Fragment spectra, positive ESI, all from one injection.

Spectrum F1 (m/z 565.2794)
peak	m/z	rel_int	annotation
1	565.2808	100	precursor
2	563.2529	1
3	551.2526	1
4	550.2610	3
5	548.2621	3
6	547.2688	4	C34H35N4O3+ (loss of H2O)
7	538.2906	4
8	537.2850	6	C33H37N4O3+ (loss of CO)
9	536.2376	3
10	521.2784	1
11	509.2932	3	C32H37N4O2+ (loss of C2O2)
12	506.2479	1
13	505.2518	2	C33H33N2O3+ (loss of CH4N2O)
14	493.2552	1	C31H33N4O2+ (loss of C3H4O2)
15	492.2435	2
16	491.2421	3	C31H31N4O2+ (loss of C3H6O2)
17	489.2418	1
18	480.2370	2
19	479.2399	9
20	478.2344	25	C32H32NO3+ (loss of C2H5N3O)
21	478.1373	1
22	477.2701	2
23	477.2365	2
24	463.2273	2	C32H31O3+ (loss of C2H6N4O)
25	455.2334	1	C29H31N2O3+ (loss of C5H6N2O)
26	454.2333	4	C30H32NO3+ (loss of C4H5N3O)
27	451.2484	1	C29H31N4O+ (loss of C5H6O3)
28	450.2787	1
29	450.2402	2
30	450.2028	2	C30H28NO3+ (loss of C4H9N3O)
31	449.1945	2	C28H25N4O2+ (loss of C6H12O2)
32	436.2414	1
33	423.2478	1
34	422.2413	2	C25H32N3O3+ (loss of C9H5NO)
35	184.0729	3
36	142.9410	1
Result: Best ion formula, uncertain: C34H37N4O4+. Retention time: 469 s.

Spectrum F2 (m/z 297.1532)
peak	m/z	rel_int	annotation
1	283.1643	5
2	277.1582	5
3	277.1180	4
4	257.0759	6
5	252.0238	4
6	251.1299	6
7	249.1572	4
8	239.1492	4	C10H23O6+ (loss of C2H2O2)
9	238.1082	4
10	233.1020	7	C10H17O6+ (loss of C2H8O2)
11	219.2066	5
12	195.1255	7
13	191.0483	7
14	182.1242	4
15	181.0848	4
16	177.0995	9
17	163.0928	5
18	155.0495	4
19	135.1198	4
20	133.0872	20
21	133.0567	4
22	131.0699	5	C6H11O3+ (loss of C6H14O5)
23	124.0783	4
24	117.0924	8
25	109.1021	5	C8H13+ (loss of C4H12O8)
26	107.0877	7
27	103.0795	14
28	103.0399	100	C4H7O3+ (loss of C8H18O5)
29	102.9981	5
30	99.0893	5
31	97.0685	6
32	95.0886	5
Result: Ion C12H25O8+, likely [M+H]+ of C12H24O8; structure open. Retention time: 130 s.

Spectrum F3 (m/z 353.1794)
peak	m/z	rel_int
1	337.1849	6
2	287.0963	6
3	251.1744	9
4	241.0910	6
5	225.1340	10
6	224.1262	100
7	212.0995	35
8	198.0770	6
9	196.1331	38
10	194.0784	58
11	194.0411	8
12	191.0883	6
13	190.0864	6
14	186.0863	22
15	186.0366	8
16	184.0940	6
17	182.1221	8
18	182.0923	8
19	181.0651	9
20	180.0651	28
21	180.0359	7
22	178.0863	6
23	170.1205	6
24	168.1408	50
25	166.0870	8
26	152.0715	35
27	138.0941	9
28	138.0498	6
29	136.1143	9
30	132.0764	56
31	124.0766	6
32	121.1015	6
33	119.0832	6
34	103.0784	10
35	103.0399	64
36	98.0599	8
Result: Fragments with one fitting formula: 152.0715 C8H10NO2+, 124.0766 C7H10NO+, 121.1015 C9H13+. Retention time: 168 s.

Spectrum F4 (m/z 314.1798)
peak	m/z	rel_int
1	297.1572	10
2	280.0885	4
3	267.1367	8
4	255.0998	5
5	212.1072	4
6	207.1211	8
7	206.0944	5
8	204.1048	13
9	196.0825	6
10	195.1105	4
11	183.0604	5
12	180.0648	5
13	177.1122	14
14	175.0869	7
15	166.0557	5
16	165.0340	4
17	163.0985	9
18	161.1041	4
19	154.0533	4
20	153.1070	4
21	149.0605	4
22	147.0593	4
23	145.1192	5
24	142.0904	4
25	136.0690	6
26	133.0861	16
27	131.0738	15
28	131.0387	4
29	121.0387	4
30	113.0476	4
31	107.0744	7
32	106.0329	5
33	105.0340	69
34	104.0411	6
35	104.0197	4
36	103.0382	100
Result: Formula candidates: C12H28NO8+ (score 0.52, explains 55%). Top candidate: [M+NH4]+ of C12H24O8. Under C12H28NO8+: fragments: 207.1211 C9H19O5+, 196.0825 C6H14NO6+, 177.1122 C8H17O4+, 149.0605 C9H9O2+, 133.0861 C6H13O3+, 105.0340 C7H5O+, 103.0382 C4H7O3+. Retention time: 91 s.

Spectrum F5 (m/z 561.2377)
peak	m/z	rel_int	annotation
1	386.2106	4
2	385.2037	16	C16H33O10+ (loss of C6H8O6)
3	385.1597	4
4	357.2030	3
5	348.2304	2
6	347.2193	2
7	341.1802	3
8	339.2012	4
9	329.2073	3
10	297.1597	3
11	269.1927	3
12	265.1657	3
13	253.1589	5	C18H21O+
14	251.1495	6	C11H23O6+
15	239.1514	3
16	236.1176	3
17	235.1185	12	C10H19O6+
18	222.1437	3
19	221.1400	4
20	219.1238	3
21	207.1197	11
22	191.0889	10
23	177.1124	21	C8H17O4+
24	175.0969	16	C8H15O4+
25	163.0960	7	C7H15O4+
26	147.1168	3
27	147.0971	2
28	147.0638	9	C6H11O4+
29	141.0163	4
30	134.0904	6
31	133.0853	49	C6H13O3+
32	131.0700	12	C6H11O3+
33	119.0750	4
34	104.0401	7
35	103.0727	5
36	103.0386	100	C4H7O3+
Result: Best ion formula, uncertain: C22H41O16+. Retention time: 156 s.

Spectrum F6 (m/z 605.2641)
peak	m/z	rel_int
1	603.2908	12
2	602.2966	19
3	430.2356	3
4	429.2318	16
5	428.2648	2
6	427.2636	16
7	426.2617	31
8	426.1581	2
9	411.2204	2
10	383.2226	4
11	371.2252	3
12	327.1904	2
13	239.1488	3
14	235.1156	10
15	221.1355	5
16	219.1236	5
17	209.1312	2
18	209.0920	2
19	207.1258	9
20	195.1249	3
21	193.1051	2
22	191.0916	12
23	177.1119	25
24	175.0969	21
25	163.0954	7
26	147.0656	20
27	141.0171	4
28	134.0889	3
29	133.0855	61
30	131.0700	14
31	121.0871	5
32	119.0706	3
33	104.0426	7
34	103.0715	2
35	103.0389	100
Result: Neutral losses: C6H8O6 to 429.2318. Fragments with one fitting formula: 103.0389 C4H7O3+. Retention time: 167 s.

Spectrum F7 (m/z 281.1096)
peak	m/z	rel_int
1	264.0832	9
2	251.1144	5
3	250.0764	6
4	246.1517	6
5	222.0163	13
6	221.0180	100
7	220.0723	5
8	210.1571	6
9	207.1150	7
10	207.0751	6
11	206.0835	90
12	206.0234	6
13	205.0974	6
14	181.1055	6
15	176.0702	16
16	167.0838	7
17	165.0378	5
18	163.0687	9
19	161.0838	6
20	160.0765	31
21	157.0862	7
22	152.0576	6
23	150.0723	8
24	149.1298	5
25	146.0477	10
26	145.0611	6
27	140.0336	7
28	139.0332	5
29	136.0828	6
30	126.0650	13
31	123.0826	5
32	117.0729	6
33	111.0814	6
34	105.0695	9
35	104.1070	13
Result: Best ion formula, uncertain: C13H17N2O5+. A better scan would help confirm this. Much of the strong signal is not assigned to this ion. Retention time: 43 s.

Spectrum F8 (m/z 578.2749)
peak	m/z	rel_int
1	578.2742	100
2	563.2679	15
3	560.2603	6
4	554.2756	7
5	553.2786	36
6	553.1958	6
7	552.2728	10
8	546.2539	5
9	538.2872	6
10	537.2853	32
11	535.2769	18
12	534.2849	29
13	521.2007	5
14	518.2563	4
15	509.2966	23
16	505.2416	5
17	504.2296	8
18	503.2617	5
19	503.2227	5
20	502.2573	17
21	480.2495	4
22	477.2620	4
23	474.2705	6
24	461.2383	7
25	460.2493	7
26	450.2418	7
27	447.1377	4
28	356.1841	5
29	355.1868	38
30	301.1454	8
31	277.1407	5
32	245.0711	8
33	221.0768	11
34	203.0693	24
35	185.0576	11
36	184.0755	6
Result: Neutral losses: CO2 to 534.2849, C2H4O2 to 518.2563. Retention time: 475 s.

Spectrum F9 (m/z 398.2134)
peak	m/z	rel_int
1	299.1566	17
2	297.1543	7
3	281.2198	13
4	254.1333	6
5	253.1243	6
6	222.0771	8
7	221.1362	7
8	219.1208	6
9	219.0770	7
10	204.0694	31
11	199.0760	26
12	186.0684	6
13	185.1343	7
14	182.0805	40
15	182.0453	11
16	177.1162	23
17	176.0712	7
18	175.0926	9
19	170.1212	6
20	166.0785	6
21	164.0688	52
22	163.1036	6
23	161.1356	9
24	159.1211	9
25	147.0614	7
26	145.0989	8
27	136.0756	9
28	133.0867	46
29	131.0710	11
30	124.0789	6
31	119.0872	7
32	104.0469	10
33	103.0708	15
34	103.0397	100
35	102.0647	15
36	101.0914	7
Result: Fragments with one fitting formula: 102.0647 C3H8N3O+. Retention time: 216 s.

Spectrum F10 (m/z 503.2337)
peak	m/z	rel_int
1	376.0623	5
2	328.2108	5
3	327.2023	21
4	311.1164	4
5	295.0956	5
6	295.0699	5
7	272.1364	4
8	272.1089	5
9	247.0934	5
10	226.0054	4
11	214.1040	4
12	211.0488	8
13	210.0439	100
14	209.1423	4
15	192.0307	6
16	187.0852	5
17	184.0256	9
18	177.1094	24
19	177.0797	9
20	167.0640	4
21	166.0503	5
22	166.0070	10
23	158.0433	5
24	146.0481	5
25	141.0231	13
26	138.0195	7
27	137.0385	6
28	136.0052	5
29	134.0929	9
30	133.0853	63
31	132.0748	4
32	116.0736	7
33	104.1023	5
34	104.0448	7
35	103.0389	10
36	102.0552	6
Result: Neutral losses: C6H8O6 to 327.2023. Fragments with one fitting formula: 103.0389 C4H7O3+, 102.0552 C4H8NO2+. Retention time: 153 s.

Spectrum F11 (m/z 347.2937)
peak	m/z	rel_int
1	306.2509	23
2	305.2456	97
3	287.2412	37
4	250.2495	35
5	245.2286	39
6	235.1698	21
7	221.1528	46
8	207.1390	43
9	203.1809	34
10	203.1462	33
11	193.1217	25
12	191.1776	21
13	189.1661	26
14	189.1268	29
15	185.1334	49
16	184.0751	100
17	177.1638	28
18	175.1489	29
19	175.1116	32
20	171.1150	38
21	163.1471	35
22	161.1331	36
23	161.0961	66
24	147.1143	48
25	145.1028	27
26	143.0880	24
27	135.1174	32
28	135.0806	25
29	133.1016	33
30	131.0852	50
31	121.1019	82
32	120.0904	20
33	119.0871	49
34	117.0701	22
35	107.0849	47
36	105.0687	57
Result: Neutral losses: C3H6 to 305.2456. Fragments with one fitting formula: 161.1331 C12H17+, 135.1174 C10H15+, 133.1016 C10H13+, 131.0852 C10H11+, 121.1019 C9H13+, 117.0701 C9H9+. Retention time: 501 s.

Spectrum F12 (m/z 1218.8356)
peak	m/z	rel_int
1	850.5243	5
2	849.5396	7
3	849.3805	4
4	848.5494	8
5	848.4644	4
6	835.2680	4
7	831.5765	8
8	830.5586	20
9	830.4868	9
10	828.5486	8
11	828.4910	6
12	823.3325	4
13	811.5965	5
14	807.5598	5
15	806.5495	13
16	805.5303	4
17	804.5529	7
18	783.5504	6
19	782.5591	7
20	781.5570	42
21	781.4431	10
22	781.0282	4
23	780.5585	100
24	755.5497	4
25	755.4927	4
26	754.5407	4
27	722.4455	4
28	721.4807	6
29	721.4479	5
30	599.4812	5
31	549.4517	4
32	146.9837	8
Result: Tentatively CC=CCC(C)C(O)C1C(=O)NC(CCO)C(=O)N(C)CC(=O)N(C)C(CC(C)C)C(=O)NC(C(C)C)C(=O)N(C)C(CC(C)C)C(=O)NC(C)C(=O)NC(C)C(=O)N(C)C(CC(C)C)C(=O)N(C)C(CC(C)C)C(=O)N(C)C(C(C)C)C(=O)N1C or a related isomer (C62H111N11O13, [M+H]+). Retention time: 648 s.
Structure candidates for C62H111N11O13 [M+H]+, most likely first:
Cyclosporin C, CC=CCC(C)C(O)C1C(=O)NC(C(C)O)C(=O)N(C)CC(=O)N(C)C(CC(C)C)C(=O)NC(C(C)C)C(=O)N(C)C(CC(C)C)C(=O)NC(C)C(=O)NC(C)C(=O)N(C)C(CC(C)C)C(=O)N(C)C(CC(C)C)C(=O)N(C)C(C(C)C)C(=O)N1C, p=30%
[8'-Hydroxy-MeBmt]1-CsA, CCC1NC(=O)C(C(O)C(C)CC=CCO)N(C)C(=O)C(C(C)C)N(C)C(=O)C(CC(C)C)N(C)C(=O)C(CC(C)C)N(C)C(=O)C(C)NC(=O)C(C)NC(=O)C(CC(C)C)N(C)C(=O)C(C(C)C)NC(=O)C(CC(C)C)N(C)C(=O)CN(C)C1=O, p=9%
CC=CCC(C)C(O)C1C(=O)NC(CC)C(=O)N(C)CC(=O)N(C)C(CC(C)C)C(=O)NC(C)(C(C)O)C(=O)N(C)C(CC(C)C)C(=O)NC(C)C(=O)NC(C)C(=O)N(C)C(CC(C)C)C(=O)N(C)C(CC(C)C)C(=O)N(C)C(C(C)C)C(=O)N1C, p=6%
CC=CCC(C)C(O)C1C(=O)NC(CCO)C(=O)N(C)CC(=O)N(C)C(CC(C)C)C(=O)NC(C(C)C)C(=O)N(C)C(CC(C)C)C(=O)NC(C)C(=O)NC(C)C(=O)N(C)C(CC(C)C)C(=O)N(C)C(CC(C)C)C(=O)N(C)C(C(C)C)C(=O)N1C, p=4%
CC=CCC(C)C(O)C1C(=O)NC(CC)C(=O)N(C)CC(=O)N(C)C(CC(C)C)C(=O)NC(C(C)C)C(=O)N(C)C(CC(C)C)C(=O)NC(C)C(=O)NC(C)C(=O)N(C)C(CC(C)C)C(=O)N(C)C(CC(C)C)C(=O)N(C)C(O)(C(C)C)C(=O)N1C, p=3%
something else, p=48%

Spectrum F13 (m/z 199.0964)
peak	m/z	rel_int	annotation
1	166.0505	3
2	164.0750	2
3	163.0731	6
4	151.0773	4
5	148.0485	4
6	147.0403	3
7	145.0700	3
8	139.0614	6
9	138.1056	2
10	138.0562	33
11	138.0291	6
12	137.0693	2
13	135.0791	15	C9H11O+ (loss of CH2O2 + H2O)
14	132.0560	7
15	131.0521	4
16	130.0414	5
17	125.0593	11	C7H9O2+ (loss of C3H6O2)
18	125.0313	2
19	124.0786	3
20	123.0433	10	C7H7O2+ (loss of C3H8O2)
21	122.0363	100
22	121.0634	7	C8H9O+ (loss of C2H6O3)
23	121.0288	49	C7H5O2+ (loss of C3H10O2)
24	120.0543	9
25	120.0255	3
26	119.0505	4
27	115.0499	3
28	111.0436	16	C6H7O2+ (loss of C4H8O2)
29	110.0367	51
30	109.0689	5
31	109.0384	3
32	108.0605	8
33	107.0477	3
34	105.0695	16	C8H9+ (loss of C2H6O4)
35	103.0562	18
36	95.0501	12	C6H7O+ (loss of C4H8O3)
Result: [M+H]+ of C10H14O4; best candidate, uncertain: Guaifenesin, COc1ccccc1OCC(O)CO. Retention time: 176 s.
Structure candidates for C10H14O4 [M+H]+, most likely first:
Guaifenesin, COc1ccccc1OCC(O)CO, p=58%
something else, p=42%

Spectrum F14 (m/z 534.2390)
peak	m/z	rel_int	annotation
1	452.2237	8
2	451.2122	6
3	363.1591	18
4	343.1945	4	C14H31O9+ (loss of C6H9NO6)
5	342.1544	6
6	341.1763	35
7	323.1657	6
8	313.1856	8	C13H29O8+
9	295.1702	13
10	283.1566	5
11	282.0694	8
12	239.1222	4
13	236.1170	4
14	235.1179	14	C10H19O6+
15	221.1385	10	C10H21O5+
16	219.1216	14	C10H19O5+
17	211.0452	6
18	210.0437	73
19	209.9801	4
20	209.1404	10
21	209.1107	7
22	207.1238	27	C9H19O5+
23	191.0888	9
24	177.1121	24	C8H17O4+
25	175.0975	22	C8H15O4+
26	163.0974	7	C7H15O4+
27	147.0681	9
28	141.0227	16
29	140.9931	6
30	133.0845	67	C6H13O3+
31	131.0702	20	C6H11O3+
32	121.0880	8
33	119.0714	4	C5H11O3+
34	104.0414	7
35	103.0391	100	C4H7O3+
36	103.0116	6
Result: Ion C20H40NO15+, likely [M+NH4]+ of C20H36O15; structure open. Class: Organooxygen compounds. A better scan would help confirm this. Retention time: 155 s.
Structure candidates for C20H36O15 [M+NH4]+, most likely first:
O=C(COCCOCCOCCOCCOCCOCCO)OC1OC(C(=O)O)C(O)C(O)C1O (in silico), p=12%
something else, p=88%

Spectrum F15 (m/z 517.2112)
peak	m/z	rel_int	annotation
1	514.1886	3
2	437.2322	2
3	349.1819	4
4	342.1797	3
5	341.1810	16	C14H29O9+ (loss of C6H8O6)
6	327.1987	3
7	323.1674	3
8	313.1898	2
9	296.1807	3
10	295.1700	4
11	283.1818	2
12	235.1163	11	C10H19O6+
13	221.1373	6	C10H21O5+
14	219.1240	5	C10H19O5+
15	209.1382	9	C9H21O5+
16	207.1227	12	C9H19O5+
17	193.1067	3
18	191.0913	6	C8H15O5+
19	177.1135	12
20	176.0971	2
21	175.0957	12	C8H15O4+
22	165.1192	2
23	163.1000	8
24	147.0654	14	C6H11O4+
25	141.0219	4
26	141.0079	3
27	134.0913	3
28	133.0861	53	C6H13O3+
29	132.0681	2
30	131.0730	14
31	121.0856	5	C5H13O3+
32	119.0698	4
33	105.0461	2
34	104.0440	6
35	103.0748	4	C5H11O2+
36	103.0396	100	C4H7O3+
Result: Best ion formula, uncertain: C20H37O15+. This ion alone may not settle the call. Retention time: 152 s.

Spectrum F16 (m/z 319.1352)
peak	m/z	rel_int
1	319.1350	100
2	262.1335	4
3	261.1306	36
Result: Best ion formula, uncertain: C12H24NaO8+. Retention time: 135 s.

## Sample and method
Source given for the study: animalia
Instrument: maXis
Preparation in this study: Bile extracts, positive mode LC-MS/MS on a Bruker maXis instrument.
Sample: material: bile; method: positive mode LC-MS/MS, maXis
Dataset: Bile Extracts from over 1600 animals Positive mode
